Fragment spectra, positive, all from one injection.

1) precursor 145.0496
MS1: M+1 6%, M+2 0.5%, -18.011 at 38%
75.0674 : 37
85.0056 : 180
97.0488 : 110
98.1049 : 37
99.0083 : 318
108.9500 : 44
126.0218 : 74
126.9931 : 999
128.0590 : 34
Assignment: Best ion formula, uncertain: C6H9O4+. A better scan would help confirm this. Much of the strong signal is not assigned to this ion. tR 9.6 min. CE 35.

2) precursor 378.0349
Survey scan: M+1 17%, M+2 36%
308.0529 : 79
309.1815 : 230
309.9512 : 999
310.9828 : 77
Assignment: Likely inorganic or metal-containing ion. A better scan would help confirm this. Estimated probability 0.78. tR 9.6 min. CE 35.

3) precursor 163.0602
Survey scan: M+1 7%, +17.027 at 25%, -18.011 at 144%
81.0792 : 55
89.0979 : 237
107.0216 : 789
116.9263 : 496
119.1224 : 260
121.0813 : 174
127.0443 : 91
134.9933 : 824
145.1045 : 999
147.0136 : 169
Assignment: Best ion formula, uncertain: C6H11O5+. Another ion of the same compound would help confirm this. Much of the strong signal is not assigned to this ion. tR 9.6 min. CE 35.

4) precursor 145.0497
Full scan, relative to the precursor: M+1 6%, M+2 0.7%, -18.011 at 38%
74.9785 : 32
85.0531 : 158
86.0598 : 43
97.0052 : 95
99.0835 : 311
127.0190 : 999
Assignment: Best ion formula, uncertain: C6H9O4+. A better scan would help confirm this. Much of the strong signal is not assigned to this ion. tR 9.6 min. CE 35.

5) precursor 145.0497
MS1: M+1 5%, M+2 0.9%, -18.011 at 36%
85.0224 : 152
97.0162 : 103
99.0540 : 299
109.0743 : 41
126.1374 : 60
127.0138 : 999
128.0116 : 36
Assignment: Best ion formula, uncertain: C6H9O4+. A better scan would help confirm this. Much of the strong signal is not assigned to this ion. tR 9.6 min. CE 35.

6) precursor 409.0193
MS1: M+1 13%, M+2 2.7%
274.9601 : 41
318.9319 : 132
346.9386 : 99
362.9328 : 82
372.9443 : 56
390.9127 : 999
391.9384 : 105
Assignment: Likely inorganic or metal-containing ion. A better scan would help confirm this. Estimated probability 0.78. tR 9.7 min. CE 35.

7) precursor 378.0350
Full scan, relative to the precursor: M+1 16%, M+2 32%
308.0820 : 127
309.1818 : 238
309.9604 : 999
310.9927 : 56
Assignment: Likely inorganic or metal-containing ion. A better scan would help confirm this. Estimated probability 0.78. tR 9.7 min. CE 35.

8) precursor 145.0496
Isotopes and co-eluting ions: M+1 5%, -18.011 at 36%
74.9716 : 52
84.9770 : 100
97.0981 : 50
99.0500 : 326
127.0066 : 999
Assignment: Best ion formula, uncertain: C6H9O4+. A better scan would help confirm this. Much of the strong signal is not assigned to this ion. tR 9.7 min. CE 35.

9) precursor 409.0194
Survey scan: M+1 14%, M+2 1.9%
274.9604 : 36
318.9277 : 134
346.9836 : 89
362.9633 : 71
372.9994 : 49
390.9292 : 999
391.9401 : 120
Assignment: Likely inorganic or metal-containing ion. Estimated probability 0.80. tR 9.7 min. CE 35.

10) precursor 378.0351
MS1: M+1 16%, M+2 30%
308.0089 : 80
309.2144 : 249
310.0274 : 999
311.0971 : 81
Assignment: Likely inorganic or metal-containing ion. A better scan would help confirm this. Estimated probability 0.78. tR 9.7 min. CE 35.

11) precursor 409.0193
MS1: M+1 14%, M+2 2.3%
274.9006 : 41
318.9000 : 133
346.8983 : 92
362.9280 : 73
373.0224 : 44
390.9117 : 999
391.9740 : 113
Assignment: Likely inorganic or metal-containing ion. A better scan would help confirm this. Estimated probability 0.78. tR 9.8 min. CE 35.

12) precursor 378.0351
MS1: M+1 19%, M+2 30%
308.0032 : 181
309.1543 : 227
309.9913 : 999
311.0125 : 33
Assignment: Likely inorganic or metal-containing ion. A better scan would help confirm this. Estimated probability 0.78. tR 9.8 min. CE 35.

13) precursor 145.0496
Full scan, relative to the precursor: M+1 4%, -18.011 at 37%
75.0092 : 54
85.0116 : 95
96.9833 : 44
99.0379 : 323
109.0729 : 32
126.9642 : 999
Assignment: Best ion formula, uncertain: C6H9O4+. Much of the strong signal is not assigned to this ion. tR 9.8 min. CE 35.

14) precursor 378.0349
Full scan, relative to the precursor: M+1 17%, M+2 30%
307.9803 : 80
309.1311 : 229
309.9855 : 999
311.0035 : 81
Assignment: Likely inorganic or metal-containing ion. A better scan would help confirm this. Estimated probability 0.78. tR 9.8 min. CE 35.

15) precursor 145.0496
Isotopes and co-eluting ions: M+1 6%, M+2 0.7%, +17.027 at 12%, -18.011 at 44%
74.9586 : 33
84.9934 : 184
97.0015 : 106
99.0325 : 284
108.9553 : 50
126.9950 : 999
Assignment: Best ion formula, uncertain: C6H9O4+. A better scan would help confirm this. Much of the strong signal is not assigned to this ion. tR 9.8 min. CE 35.

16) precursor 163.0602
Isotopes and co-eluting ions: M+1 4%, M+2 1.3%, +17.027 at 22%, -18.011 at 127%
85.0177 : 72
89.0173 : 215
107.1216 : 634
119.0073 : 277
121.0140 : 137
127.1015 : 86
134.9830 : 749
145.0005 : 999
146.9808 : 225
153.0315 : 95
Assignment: Best ion formula, uncertain: C6H11O5+. Another ion of the same compound would help confirm this. Much of the strong signal is not assigned to this ion. tR 9.8 min. CE 35.

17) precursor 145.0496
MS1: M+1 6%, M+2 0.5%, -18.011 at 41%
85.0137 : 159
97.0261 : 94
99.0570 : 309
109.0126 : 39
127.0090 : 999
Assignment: Composition C6H9O4+; not identified further. Much of the strong signal is not assigned to this ion. tR 9.8 min. CE 35.

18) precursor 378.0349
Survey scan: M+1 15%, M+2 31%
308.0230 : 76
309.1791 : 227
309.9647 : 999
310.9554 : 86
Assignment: Likely inorganic or metal-containing ion. A better scan would help confirm this. Estimated probability 0.78. tR 9.8 min. CE 35.

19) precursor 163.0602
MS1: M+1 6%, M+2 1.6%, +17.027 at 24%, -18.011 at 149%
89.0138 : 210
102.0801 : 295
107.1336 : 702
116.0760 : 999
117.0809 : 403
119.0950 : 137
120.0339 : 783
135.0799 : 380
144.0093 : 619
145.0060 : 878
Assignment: Best ion formula, uncertain: C6H11O5+. Another ion of the same compound would help confirm this. Much of the strong signal is not assigned to this ion. tR 9.8 min. CE 35.

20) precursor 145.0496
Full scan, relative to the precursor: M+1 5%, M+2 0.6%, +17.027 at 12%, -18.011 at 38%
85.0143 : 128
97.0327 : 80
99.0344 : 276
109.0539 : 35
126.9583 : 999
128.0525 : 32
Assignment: Composition C6H9O4+; not identified further. A better scan would help confirm this. Much of the strong signal is not assigned to this ion. tR 9.9 min. CE 35.

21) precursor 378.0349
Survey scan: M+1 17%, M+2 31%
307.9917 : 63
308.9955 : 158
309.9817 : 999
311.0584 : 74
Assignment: Likely inorganic or metal-containing ion. A better scan would help confirm this. Estimated probability 0.78. tR 9.9 min. CE 35.

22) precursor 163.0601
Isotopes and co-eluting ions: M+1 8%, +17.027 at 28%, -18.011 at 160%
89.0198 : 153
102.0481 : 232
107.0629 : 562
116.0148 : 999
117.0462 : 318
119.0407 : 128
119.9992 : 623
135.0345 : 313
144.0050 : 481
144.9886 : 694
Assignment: Best ion formula, uncertain: C6H11O5+. Another ion of the same compound would help confirm this. Much of the strong signal is not assigned to this ion. tR 9.9 min. CE 35.

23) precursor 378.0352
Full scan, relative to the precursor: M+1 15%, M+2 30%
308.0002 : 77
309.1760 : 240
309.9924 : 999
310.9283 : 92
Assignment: Likely inorganic or metal-containing ion. A better scan would help confirm this. Estimated probability 0.78. tR 9.9 min. CE 35.

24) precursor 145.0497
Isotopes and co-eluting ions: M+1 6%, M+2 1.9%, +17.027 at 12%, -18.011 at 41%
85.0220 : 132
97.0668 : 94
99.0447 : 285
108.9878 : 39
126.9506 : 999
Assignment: Best ion formula, uncertain: C6H9O4+. Much of the strong signal is not assigned to this ion. tR 9.9 min. CE 35.

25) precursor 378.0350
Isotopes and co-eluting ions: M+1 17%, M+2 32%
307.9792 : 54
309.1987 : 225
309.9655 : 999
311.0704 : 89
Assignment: Likely inorganic or metal-containing ion. A better scan would help confirm this. Estimated probability 0.78. tR 9.9 min. CE 35.

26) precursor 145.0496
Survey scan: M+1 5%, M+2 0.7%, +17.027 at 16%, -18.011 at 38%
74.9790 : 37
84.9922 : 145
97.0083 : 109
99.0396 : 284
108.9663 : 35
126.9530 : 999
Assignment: Best ion formula, uncertain: C6H9O4+. A better scan would help confirm this. Much of the strong signal is not assigned to this ion. tR 9.9 min. CE 35.

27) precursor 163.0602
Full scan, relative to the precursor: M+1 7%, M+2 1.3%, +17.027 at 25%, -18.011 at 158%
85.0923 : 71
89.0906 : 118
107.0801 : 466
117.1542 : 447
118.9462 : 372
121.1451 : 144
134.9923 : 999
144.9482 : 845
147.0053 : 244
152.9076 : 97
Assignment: Best ion formula, uncertain: C6H11O5+. A better scan would help confirm this. Much of the strong signal is not assigned to this ion. tR 9.9 min. CE 35.

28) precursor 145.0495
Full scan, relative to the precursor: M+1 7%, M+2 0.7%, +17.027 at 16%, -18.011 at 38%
75.0400 : 32
84.9808 : 172
97.0189 : 101
99.0620 : 298
109.0189 : 44
127.0404 : 999 (C6H7O3+ (H2O lost))
Assignment: Best ion formula, uncertain: C6H9O4+. A better scan would help confirm this. Estimated probability 0.90. tR 10.0 min. CE 35.

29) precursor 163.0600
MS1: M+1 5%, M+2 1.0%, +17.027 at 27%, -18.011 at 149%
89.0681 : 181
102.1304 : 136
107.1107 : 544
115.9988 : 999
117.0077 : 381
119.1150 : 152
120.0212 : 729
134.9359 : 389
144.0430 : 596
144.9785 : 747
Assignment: Best ion formula, uncertain: C6H11O5+. A better scan would help confirm this. Much of the strong signal is not assigned to this ion. tR 10.0 min. CE 35.

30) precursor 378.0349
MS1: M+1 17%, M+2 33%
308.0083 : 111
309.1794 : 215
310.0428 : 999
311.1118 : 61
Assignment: Likely inorganic or metal-containing ion. A better scan would help confirm this. Estimated probability 0.78. tR 10.0 min. CE 35.

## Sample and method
Listed for the study as a whole: Jatropha curcas, blank sample
Instrument: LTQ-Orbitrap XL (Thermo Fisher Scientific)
This injection: tissue: fruit; dev stage: stage 3; organism: Jatropha curcas; isolate: KDRI2022_SE15_JC0003
Project: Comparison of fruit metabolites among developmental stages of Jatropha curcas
